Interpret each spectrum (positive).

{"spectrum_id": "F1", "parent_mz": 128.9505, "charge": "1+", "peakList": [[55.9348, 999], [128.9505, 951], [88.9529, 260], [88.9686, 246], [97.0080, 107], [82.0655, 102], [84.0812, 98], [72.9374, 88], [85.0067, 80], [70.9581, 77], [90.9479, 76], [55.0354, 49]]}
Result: Reads as inorganic or metal-containing ion. Confidence 0.80. RT 266 s.

{"spectrum_id": "F2", "parent_mz": 432.2951, "charge": "1+", "peakList": [[146.0809, 999, "C6H12NO3+"], [128.0700, 373, "C6H10NO2+"], [432.2889, 112], [318.1903, 77, "C15H28NO6+"], [246.1707, 69, "C12H24NO4+"], [87.0441, 57, "C4H7O2+"], [60.0448, 54, "C2H6NO+"], [217.2653, 49], [231.1767, 47]]}
Result: Ion formula probably C22H42NO7+. This scan alone may not settle the call. Confidence 0.74. RT 236 s.

{"spectrum_id": "F3", "parent_mz": 348.2167, "charge": "1+", "peakList": [[348.2165, 999, "precursor"], [230.1536, 295, "C15H20NO+"], [101.0596, 130, "C5H9O2+"], [248.1644, 120, "C15H22NO2+"], [55.0547, 33, "C4H7+"], [299.7213, 29], [335.7137, 29], [281.9498, 25], [62.9600, 23], [109.9424, 23], [91.9150, 22], [153.2006, 22], [50.9379, 21]]}
Result: Ion formula probably C20H30NO4+. Confidence 0.89. RT 209 s.
Chance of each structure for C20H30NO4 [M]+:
O=C(O)CCCCCCCC=Cc1cccc[n+]1CCCCC(=O)O (in silico) 0.13
O=C(O)CCCCCCCC=Cc1ccc[n+](CCCCC(=O)O)c1 (in silico) 0.04
other 0.83

{"spectrum_id": "F4", "parent_mz": 450.2952, "charge": "1+", "peakList": [[450.2941, 999, "precursor"], [110.0712, 472, "C5H8N3+"], [156.0772, 258, "C6H10N3O2+"], [404.2933, 149], [224.0708, 71, "C14H10NO2+"], [418.1964, 69], [345.3064, 69], [70.9823, 63], [77.9061, 56], [56.9543, 47]]}
Result: Ion C24H40N3O5+, likely [M+H]+ of C24H39N3O5; structure open. This scan alone may not settle the call. Confidence 0.73. RT 233 s.

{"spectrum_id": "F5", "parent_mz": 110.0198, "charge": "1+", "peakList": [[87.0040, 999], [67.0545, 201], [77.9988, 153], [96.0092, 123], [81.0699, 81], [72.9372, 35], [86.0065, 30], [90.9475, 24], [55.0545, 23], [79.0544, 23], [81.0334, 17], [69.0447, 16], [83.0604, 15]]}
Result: No confident match or formula. RT 229 s.

{"spectrum_id": "F6", "parent_mz": 307.2000, "charge": "1+", "peakList": [[182.1173, 999, "C10H16NO2+"], [122.0962, 429, "C8H12N+"], [247.1799, 203, "C15H23N2O+ loss of C2H4O2"], [164.1067, 99, "C10H14NO+"], [126.0911, 81, "C7H12NO+"], [307.1977, 62], [83.0856, 55, "C6H11+"], [183.1201, 47], [55.0547, 28], [165.0912, 10]]}
Result: Ion formula probably C17H27N2O3+. Confidence 0.51. RT 245 s.

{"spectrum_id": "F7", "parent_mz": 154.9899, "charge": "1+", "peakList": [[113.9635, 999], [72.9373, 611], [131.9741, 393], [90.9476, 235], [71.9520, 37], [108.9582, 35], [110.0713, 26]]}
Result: Reads as inorganic or metal-containing ion. Confidence 0.80. RT 205 s.

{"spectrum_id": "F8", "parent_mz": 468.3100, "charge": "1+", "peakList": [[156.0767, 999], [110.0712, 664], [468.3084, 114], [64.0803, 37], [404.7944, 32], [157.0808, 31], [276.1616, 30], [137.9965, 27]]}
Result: Fragments with one fitting formula: 156.0767 C6H10N3O2+, 110.0712 C5H8N3+. RT 204 s.

{"spectrum_id": "F9", "parent_mz": 194.1172, "charge": "1+", "peakList": [[194.1172, 999, "precursor"], [135.0437, 642, "C8H7O2+ loss of C3H9N"], [58.0655, 139, "C3H8N+"], [107.0488, 47, "C7H7O+ loss of C4H9NO"], [71.9519, 27], [111.9685, 19], [133.1007, 17], [138.0658, 16], [136.0471, 14], [107.8958, 12], [55.0543, 9]]}
Result: [M]+ of C11H16NO2; a weak lead is (4-carboxyphenyl)methyl-trimethylazanium, C[N+](C)(C)Cc1ccc(C(=O)O)cc1 or something close to it. Confidence 0.52. RT 231 s.
Chance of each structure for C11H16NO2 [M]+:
(4-carboxyphenyl)methyl-trimethylazanium, C[N+](C)(C)Cc1ccc(C(=O)O)cc1 0.50
(3-carboxyphenyl)methyl-trimethylazanium, C[N+](C)(C)Cc1cccc(C(=O)O)c1 0.06
other 0.44

{"spectrum_id": "F10", "parent_mz": 194.1172, "charge": "1+", "peakList": [[194.1173, 999, "precursor"], [135.0437, 597, "C8H7O2+ loss of C3H9N"], [58.0655, 167, "C3H8N+"], [71.9522, 82], [107.0489, 45, "C7H7O+ loss of C4H9NO"], [111.9682, 25], [130.9888, 15], [148.9764, 14], [112.9783, 13], [111.0432, 11], [125.9313, 10]]}
Result: [M]+ of C11H16NO2; a weak lead is (4-carboxyphenyl)methyl-trimethylazanium, C[N+](C)(C)Cc1ccc(C(=O)O)cc1 or something close to it. Confidence 0.52. RT 262 s.
Chance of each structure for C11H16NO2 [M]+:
(4-carboxyphenyl)methyl-trimethylazanium, C[N+](C)(C)Cc1ccc(C(=O)O)cc1 0.50
(3-carboxyphenyl)methyl-trimethylazanium, C[N+](C)(C)Cc1cccc(C(=O)O)c1 0.06
other 0.44

{"spectrum_id": "F11", "parent_mz": 462.2658, "charge": "1+", "peakList": [[126.0218, 999, "C2H8NO3S+"], [337.2516, 902, "C24H33O+"], [462.2646, 747, "precursor"], [319.2412, 554, "C24H31+"], [209.1320, 455, "C16H17+"], [227.1437, 343, "C16H19O+"], [208.0645, 250, "C7H14NO4S+"], [159.1171, 235, "C12H15+"], [199.1485, 208, "C15H19+"], [213.1640, 193, "C16H21+"], [145.1016, 110, "C11H13+"], [185.1330, 109, "C14H17+"], [241.1956, 92, "C18H25+"], [95.0854, 92, "C7H11+"]]}
Result: Ion formula probably C26H40NO4S+. Confidence 0.64. RT 218 s.

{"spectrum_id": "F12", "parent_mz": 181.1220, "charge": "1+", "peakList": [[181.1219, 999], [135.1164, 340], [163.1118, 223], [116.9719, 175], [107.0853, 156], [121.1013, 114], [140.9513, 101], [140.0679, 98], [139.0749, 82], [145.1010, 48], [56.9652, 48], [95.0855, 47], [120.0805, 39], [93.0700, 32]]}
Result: Neutral losses: H2O to 163.1118, C3H6 to 139.0749, CH2O2 to 135.1164, C2H4O2 to 121.1013. Fragments with one fitting formula: 163.1118 C11H15O+, 135.1164 C10H15+, 121.1013 C9H13+, 120.0805 C8H10N+, 107.0853 C8H11+, 95.0855 C7H11+, 93.0700 C7H9+. RT 265 s.

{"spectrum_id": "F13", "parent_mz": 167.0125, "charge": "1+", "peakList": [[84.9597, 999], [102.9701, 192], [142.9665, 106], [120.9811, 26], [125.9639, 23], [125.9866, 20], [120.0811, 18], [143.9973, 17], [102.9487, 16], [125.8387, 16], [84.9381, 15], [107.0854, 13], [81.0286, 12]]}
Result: Reads as inorganic or metal-containing ion. Confidence 0.80. RT 228 s.

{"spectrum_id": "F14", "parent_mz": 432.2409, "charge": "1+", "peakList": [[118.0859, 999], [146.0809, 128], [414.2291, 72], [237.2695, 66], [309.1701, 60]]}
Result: Tentative formulas, best first: C21H38NO6S+ (score 0.87, explains 88%). If right, neutral C21H37NO6S, [M+H]+. Under C21H38NO6S+: main product ions: 414.2291 C21H36NO5S+, 309.1701 C17H25O5+, 146.0809 C6H12NO3+, 118.0859 C5H12NO2+. RT 241 s.

{"spectrum_id": "F15", "parent_mz": 360.2740, "charge": "1+", "peakList": [[60.0447, 999, "C2H6NO+"], [187.1338, 275], [173.1174, 149, "C9H17O3+"], [247.1703, 124], [109.1013, 101, "C8H13+"], [360.2740, 101, "precursor"], [142.1240, 74], [107.1349, 65]]}
Result: Ion C19H38NO5+, likely [M+H]+ of C19H37NO5; structure open. Confidence 0.83. RT 258 s.

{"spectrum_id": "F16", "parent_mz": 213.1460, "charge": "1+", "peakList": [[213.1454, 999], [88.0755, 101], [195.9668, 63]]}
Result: Reads as inorganic or metal-containing ion. This scan alone may not settle the call. Confidence 0.78. RT 242 s.

{"spectrum_id": "F17", "parent_mz": 303.1946, "charge": "1+", "peakList": [[303.1937, 999, "precursor"], [180.1015, 487], [257.1895, 403, "C18H25O+ loss of CH2O2"], [285.1850, 321, "C19H25O2+ loss of H2O"], [239.1807, 191], [95.0855, 82, "C7H11+"], [247.1319, 82, "C15H19O3+ loss of C4H8"], [93.0701, 75, "C7H9+"], [213.1635, 68, "C16H21+ loss of C3H6O3"], [131.0845, 67, "C10H11+"], [124.0751, 54], [161.0958, 53, "C11H13O+"], [108.1328, 50], [141.8591, 49]]}
Result: Ion formula probably C19H27O3+. Confidence 0.66. RT 234 s.
Chance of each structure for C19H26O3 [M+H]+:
CC12CCCC3(COC1=O)C1CCC4CC1(CCC23)CC4=O 0.14
C=C1C2C3(C)CCCC2(COC3=O)C2CCC3CC12CC3O 0.05
CC12CCCC3(OC1=O)C2CCC12CC(=O)C(CCC13C)C2 0.05
other 0.76

{"spectrum_id": "F18", "parent_mz": 171.1489, "charge": "1+", "peakList": [[171.1489, 999, "precursor"], [89.0709, 874, "C3H9N2O+ loss of C6H10"], [148.9768, 650], [72.0446, 632, "C3H6NO+ loss of C6H13N"], [130.9663, 290], [83.0856, 199, "C6H11+ loss of C3H8N2O"], [125.9609, 175], [107.9507, 159], [89.9399, 94], [55.0547, 76, "C4H7+"], [116.9721, 65], [143.0852, 54], [130.0082, 47]]}
Result: Tentatively 3-Cyclohexyl-1,1-dimethylurea, CN(C)C(=O)NC1CCCCC1 (C9H18N2O, [M+H]+). Confidence 0.60. RT 248 s.
Chance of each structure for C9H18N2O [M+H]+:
3-Cyclohexyl-1,1-dimethylurea, CN(C)C(=O)NC1CCCCC1 0.60
other 0.40

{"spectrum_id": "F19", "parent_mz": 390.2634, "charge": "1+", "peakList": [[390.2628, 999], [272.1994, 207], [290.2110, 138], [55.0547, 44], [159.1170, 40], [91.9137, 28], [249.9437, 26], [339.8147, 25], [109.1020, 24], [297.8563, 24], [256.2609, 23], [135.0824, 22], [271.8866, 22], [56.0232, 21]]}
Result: Ion formula probably C23H36NO4+. This scan alone may not settle the call. RT 252 s.

{"spectrum_id": "F20", "parent_mz": 359.1968, "charge": "1+", "peakList": [[342.1699, 999, "C20H24NO4+ loss of NH3"], [180.0806, 364, "C13H10N+"], [286.1803, 251, "C18H24NO2+ loss of C2H3NO2"], [144.0808, 222, "C10H10N+"], [324.1585, 214, "C20H22NO3+ loss of H2O + NH3"], [359.1947, 151, "precursor"], [282.1483, 144, "C18H20NO2+ loss of C2H7NO2"], [196.0756, 87, "C13H10NO+"], [168.0810, 82, "C12H10N+"], [130.0653, 80, "C9H8N+"], [342.1326, 74], [343.1703, 72], [188.0700, 70, "C11H10NO2+"], [238.8446, 46]]}
Result: Ion C20H27N2O4+, likely [M+H]+ of C20H26N2O4; structure open. Confidence 0.86. RT 211 s.
Chance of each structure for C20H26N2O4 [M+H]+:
O=C(O)CCCCCCCC1NC(C(=O)O)Cc2c1[nH]c1ccccc21 (in silico) 0.17
other 0.83

{"spectrum_id": "F21", "parent_mz": 315.1220, "charge": "1+", "peakList": [[133.0645, 999, "C9H9O+"], [149.0592, 265, "C9H9O2+"], [107.0490, 253, "C7H7O+"], [123.0438, 226, "C7H7O2+"], [297.1105, 168], [279.1013, 143, "C18H15O3+ loss of 2 H2O"], [315.1225, 95, "precursor"], [105.0698, 88, "C8H9+"], [145.0646, 49, "C10H9O+"], [165.0549, 46, "C9H9O3+"], [261.0913, 45, "C18H13O2+ loss of 3 H2O"], [121.0649, 38], [91.9124, 28], [267.2841, 20]]}
Result: [M+H]+ of C18H18O5; a weak lead is 6-Hydroxyenterolactone, O=C1OCC(Cc2cccc(O)c2)C1Cc1cc(O)ccc1O or something close to it. Confidence 0.52. RT 215 s.
Chance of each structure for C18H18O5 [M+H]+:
5-Hydroxyenterolactone, O=C1OCC(Cc2cccc(O)c2)C1Cc1cc(O)cc(O)c1 0.26
4'-Hydroxyenterolactone, O=C1OCC(Cc2ccc(O)c(O)c2)C1Cc1cccc(O)c1 0.10
4-Hydroxyenterolactone, O=C1OCC(Cc2cccc(O)c2)C1Cc1ccc(O)c(O)c1 0.08
6'-Hydroxyenterolactone, O=C1OCC(Cc2cc(O)ccc2O)C1Cc1cccc(O)c1 0.04
6-Hydroxyenterolactone, O=C1OCC(Cc2cccc(O)c2)C1Cc1cc(O)ccc1O 0.04
other 0.48

{"spectrum_id": "F22", "parent_mz": 472.2436, "charge": "1+", "peakList": [[180.1017, 999, "C10H14NO2+"], [303.1688, 372], [347.1612, 231, "C18H23N2O5+"], [59.0494, 105, "C3H7O+"], [131.0701, 94, "C6H11O3+"], [224.1070, 32], [91.9124, 28], [166.0871, 28], [124.0760, 28], [396.4872, 27], [168.0648, 26]]}
Result: Ion formula probably C25H34N3O6+. Another ion of the same compound would help confirm this. Confidence 0.84. RT 226 s.

{"spectrum_id": "F23", "parent_mz": 171.1488, "charge": "1+", "peakList": [[89.0709, 999, "C3H9N2O+ loss of C6H10"], [171.1490, 931, "precursor"], [72.0446, 787, "C3H6NO+ loss of C6H13N"], [148.9769, 536], [130.9664, 336], [83.0856, 182, "C6H11+ loss of C3H8N2O"], [107.9501, 106], [148.0183, 82], [116.9714, 76], [55.0546, 68, "C4H7+"], [61.0643, 48, "C3H9O+"], [88.9522, 47], [145.0708, 46], [97.0078, 46]]}
Result: Tentatively 3-Cyclohexyl-1,1-dimethylurea, CN(C)C(=O)NC1CCCCC1 (C9H18N2O, [M+H]+). Confidence 0.58. RT 217 s.
Chance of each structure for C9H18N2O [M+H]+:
3-Cyclohexyl-1,1-dimethylurea, CN(C)C(=O)NC1CCCCC1 0.58
other 0.42

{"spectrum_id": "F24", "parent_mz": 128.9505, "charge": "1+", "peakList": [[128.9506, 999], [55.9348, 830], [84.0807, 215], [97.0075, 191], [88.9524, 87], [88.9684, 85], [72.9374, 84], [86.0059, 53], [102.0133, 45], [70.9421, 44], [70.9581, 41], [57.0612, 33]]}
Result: Reads as inorganic or metal-containing ion. Confidence 0.80. RT 205 s.

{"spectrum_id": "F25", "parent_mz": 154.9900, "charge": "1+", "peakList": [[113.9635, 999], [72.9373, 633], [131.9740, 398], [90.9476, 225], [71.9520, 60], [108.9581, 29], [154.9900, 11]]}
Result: Reads as inorganic or metal-containing ion. Confidence 0.80. RT 236 s.

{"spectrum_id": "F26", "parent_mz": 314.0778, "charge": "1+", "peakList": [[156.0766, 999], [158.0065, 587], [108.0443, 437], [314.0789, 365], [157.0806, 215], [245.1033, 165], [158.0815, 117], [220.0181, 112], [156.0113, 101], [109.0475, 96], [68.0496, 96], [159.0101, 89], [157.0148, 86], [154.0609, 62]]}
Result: Fragments with one fitting formula: 158.0815 C7H12NO3+, 156.0766 C6H10N3O2+, 108.0443 C6H6NO+, 68.0496 C4H6N+. RT 219 s.

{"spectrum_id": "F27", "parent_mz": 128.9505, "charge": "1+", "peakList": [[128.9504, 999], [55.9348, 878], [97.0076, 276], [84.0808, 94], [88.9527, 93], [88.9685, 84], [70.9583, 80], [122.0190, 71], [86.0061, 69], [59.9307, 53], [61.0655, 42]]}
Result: Reads as inorganic or metal-containing ion. Confidence 0.80. RT 236 s.

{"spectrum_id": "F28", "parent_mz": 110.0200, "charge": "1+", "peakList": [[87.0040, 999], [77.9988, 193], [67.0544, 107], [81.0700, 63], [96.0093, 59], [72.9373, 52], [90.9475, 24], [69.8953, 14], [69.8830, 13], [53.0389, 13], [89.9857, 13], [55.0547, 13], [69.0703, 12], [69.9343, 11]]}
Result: Unknown. RT 259 s.

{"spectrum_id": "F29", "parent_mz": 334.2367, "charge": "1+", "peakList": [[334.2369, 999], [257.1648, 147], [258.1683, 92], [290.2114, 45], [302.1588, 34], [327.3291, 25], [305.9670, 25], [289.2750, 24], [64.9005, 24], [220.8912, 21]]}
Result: Ion formula probably C20H32NO3+. This scan alone may not settle the call. RT 233 s.

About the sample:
Organism or sample type: Mus musculus
MS platform: Q Exactive
Study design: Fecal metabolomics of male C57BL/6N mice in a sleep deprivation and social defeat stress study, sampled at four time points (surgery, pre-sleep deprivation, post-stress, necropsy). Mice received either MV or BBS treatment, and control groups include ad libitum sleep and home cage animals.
Strain: C57BL/6N
Extract: methanol-water (1:1)
Treatment: BBS (control)
Method: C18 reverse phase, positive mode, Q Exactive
Time: surgery
Sleep: ad libitum
Latitude and longitude as deposited: 42.06 N, 87.67 W
Material: stool
Study: ONR Primary - Stool
